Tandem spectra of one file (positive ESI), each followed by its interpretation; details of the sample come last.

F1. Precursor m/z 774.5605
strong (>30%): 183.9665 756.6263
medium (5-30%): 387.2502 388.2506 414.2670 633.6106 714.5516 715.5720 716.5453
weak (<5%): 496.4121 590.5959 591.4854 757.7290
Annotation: Tentative composition C42H81NO9P+. Some main peaks are unassigned, so the spectrum may be mixed. Observed at 50.5 min.

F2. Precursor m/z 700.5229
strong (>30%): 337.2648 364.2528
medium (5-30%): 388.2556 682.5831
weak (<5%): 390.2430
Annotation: The ion is C39H75NO7P+. Class: Glycerophospholipids. This scan alone may not settle the call. Confidence 0.97. Observed at 53.0 min.

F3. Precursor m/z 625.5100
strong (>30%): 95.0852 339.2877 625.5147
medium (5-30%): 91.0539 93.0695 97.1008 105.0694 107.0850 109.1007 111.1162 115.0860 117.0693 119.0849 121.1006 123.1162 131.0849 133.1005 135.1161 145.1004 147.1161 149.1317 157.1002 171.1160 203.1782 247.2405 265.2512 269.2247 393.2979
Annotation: Formula candidates: C36H69N2O6+ 0.22. By mass alone: 171.1160 C13H15+, 157.1002 C12H13+, 149.1317 C11H17+, 147.1161 C11H15+, 145.1004 C11H13+, 135.1161 C10H15+, 133.1005 C10H13+, 131.0849 C10H11+, 123.1162 C9H15+, 121.1006 C9H13+, 119.0849 C9H11+, 117.0693 C9H9+, 115.0860 C5H11N2O+, 111.1162 C8H15+, 109.1007 C8H13+, 107.0850 C8H11+, 105.0694 C8H9+, 97.1008 C7H13+, 95.0852 C7H11+, 93.0695 C7H9+, 91.0539 C7H7+. Observed at 50.8 min.

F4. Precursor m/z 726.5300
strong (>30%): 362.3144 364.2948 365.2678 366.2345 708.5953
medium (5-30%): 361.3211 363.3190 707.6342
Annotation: Tentative composition C41H75NO7P+. What was isolated is the M+2 isotope of that ion. Confidence 0.64. Observed at 52.3 min.

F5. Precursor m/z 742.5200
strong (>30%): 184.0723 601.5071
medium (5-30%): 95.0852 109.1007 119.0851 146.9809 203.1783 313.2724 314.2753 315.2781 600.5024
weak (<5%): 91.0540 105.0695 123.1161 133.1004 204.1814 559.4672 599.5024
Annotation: By mass alone: 119.0851 C9H11+, 109.1007 C8H13+, 95.0852 C7H11+. Observed at 49.9 min.

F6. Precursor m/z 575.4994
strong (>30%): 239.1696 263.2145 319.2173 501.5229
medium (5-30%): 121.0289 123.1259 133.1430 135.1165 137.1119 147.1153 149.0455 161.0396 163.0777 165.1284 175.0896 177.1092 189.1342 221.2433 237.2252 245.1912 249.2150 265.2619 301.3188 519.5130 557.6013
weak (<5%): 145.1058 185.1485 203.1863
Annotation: The ion is C37H67O4+. This scan alone may not settle the call. Some main peaks are unassigned, so the spectrum may be mixed. Observed at 50.6 min.

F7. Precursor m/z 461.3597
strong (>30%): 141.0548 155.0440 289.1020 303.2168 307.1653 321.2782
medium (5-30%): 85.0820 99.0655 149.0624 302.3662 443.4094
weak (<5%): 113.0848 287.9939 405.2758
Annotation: The ion is C29H49O4+. This scan alone may not settle the call. Some main peaks are unassigned, so the spectrum may be mixed. Observed at 50.7 min.

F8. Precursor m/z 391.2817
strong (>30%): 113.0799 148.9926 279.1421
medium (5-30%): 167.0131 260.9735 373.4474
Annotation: Tentative composition C24H39O4+. This scan alone may not settle the call. Some main peaks are unassigned, so the spectrum may be mixed. Observed at 50.3 min.

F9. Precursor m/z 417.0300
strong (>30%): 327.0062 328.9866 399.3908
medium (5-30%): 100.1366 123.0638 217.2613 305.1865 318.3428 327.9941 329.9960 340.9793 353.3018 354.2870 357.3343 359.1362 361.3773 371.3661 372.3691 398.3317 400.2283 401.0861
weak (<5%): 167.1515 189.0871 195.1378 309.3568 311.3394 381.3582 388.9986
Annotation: Likely inorganic or metal-containing ion. This scan alone may not settle the call. Confidence 0.61. Observed at 52.2 min.

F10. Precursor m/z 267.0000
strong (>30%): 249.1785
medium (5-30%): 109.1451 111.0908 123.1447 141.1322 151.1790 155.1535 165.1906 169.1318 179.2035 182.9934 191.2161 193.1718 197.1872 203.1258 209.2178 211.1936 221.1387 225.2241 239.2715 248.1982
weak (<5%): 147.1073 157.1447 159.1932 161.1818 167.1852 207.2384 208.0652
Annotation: Unassigned. Observed at 52.2 min.

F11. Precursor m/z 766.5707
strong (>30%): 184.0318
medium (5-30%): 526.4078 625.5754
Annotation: Tentative composition C44H81NO7P+. This scan alone may not settle the call. Observed at 52.5 min.

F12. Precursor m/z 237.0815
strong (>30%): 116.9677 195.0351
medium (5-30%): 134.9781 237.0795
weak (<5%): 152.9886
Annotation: Reads as calcium adduct ion (CaC8H21O3S+). Confidence 0.93. Observed at 50.5 min.

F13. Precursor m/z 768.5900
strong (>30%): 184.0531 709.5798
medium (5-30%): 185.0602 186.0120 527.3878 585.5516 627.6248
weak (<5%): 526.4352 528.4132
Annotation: Tentative composition C44H83NO7P+. This scan alone may not settle the call. Observed at 52.3 min.

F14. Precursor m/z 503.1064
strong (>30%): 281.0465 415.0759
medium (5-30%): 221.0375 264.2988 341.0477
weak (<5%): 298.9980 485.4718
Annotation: Likely siloxane background ion. This scan alone may not settle the call. Confidence 0.93. Observed at 52.0 min.

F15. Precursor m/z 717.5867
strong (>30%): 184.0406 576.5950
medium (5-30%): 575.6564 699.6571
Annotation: Tentative composition C40H82N2O6P+. This scan alone may not settle the call. Observed at 50.2 min.

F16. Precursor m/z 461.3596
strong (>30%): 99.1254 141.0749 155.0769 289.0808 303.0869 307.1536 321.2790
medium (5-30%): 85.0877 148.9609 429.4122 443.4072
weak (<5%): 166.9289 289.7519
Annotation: Tentative composition C29H49O4+. This scan alone may not settle the call. Some main peaks are unassigned, so the spectrum may be mixed. Observed at 51.7 min.

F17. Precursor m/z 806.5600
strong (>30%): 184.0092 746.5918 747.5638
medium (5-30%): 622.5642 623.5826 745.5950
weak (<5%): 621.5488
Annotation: Tentative composition C46H81NO8P+. This scan alone may not settle the call. Observed at 49.9 min.

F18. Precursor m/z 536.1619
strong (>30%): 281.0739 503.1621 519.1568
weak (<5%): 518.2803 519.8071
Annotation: Likely siloxane background ion. This scan alone may not settle the call. Confidence 0.93. Observed at 51.9 min.

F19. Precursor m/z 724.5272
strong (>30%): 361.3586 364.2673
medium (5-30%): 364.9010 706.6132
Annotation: Tentative composition C41H75NO7P+. Observed at 52.2 min.

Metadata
Source: Mus musculus
Acquired on: LTQ Orbitrap Velos
Time: 1 days
Material: lung
Method: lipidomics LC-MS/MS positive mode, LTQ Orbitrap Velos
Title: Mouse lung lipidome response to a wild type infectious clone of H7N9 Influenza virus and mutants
Keywords: omics, lipidomics, H7N9
